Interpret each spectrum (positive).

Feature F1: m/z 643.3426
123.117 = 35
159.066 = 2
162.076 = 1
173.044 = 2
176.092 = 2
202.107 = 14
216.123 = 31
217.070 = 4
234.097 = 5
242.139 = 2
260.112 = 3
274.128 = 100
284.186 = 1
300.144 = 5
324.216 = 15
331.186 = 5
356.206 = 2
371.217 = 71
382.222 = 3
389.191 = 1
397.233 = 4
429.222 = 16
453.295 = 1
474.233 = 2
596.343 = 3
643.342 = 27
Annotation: Small ions: 123.117 C9H15+. Tentative formulas, best first: C31H51N2O12+ (score 0.31, explains 100%). RT = 5.2 min

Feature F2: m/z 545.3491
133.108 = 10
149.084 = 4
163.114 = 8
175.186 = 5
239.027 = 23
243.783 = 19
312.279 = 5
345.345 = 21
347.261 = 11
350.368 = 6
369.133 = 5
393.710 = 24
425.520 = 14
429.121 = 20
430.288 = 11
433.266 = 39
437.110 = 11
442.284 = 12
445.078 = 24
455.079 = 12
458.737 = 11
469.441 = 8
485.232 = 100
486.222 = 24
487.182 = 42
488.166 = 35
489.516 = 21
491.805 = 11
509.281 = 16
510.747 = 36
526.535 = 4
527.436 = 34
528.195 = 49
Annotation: Ion formula probably C31H50N2O4P+. This ion alone may not settle the call. Some main peaks are unassigned, so the spectrum may be mixed. RT = 5.5 min

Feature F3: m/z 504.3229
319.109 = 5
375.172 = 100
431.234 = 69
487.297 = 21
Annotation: Neutral losses: NH3 to 487.297. Ion formula probably C29H47NO4P+. RT = 5.5 min.
Possible structures for C29H43O4P [M+NH4]+ (probability): CC(C)(C)c1cc2c(c(C(C)(C)C)c1)OP(=O)(O)Oc1c(cc(C(C)(C)C)cc1C(C)(C)C)C2, p=0.47; other, p=0.53

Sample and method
Source: Homo sapiens
Mass spectrometer: LTQ Velos ETD
Study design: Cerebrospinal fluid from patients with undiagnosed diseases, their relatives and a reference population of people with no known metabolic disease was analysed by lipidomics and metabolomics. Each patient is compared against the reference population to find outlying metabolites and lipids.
Method: LC-MS/MS lipidomics, positive mode
Clinical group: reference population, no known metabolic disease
Material: cerebrospinal fluid
Project: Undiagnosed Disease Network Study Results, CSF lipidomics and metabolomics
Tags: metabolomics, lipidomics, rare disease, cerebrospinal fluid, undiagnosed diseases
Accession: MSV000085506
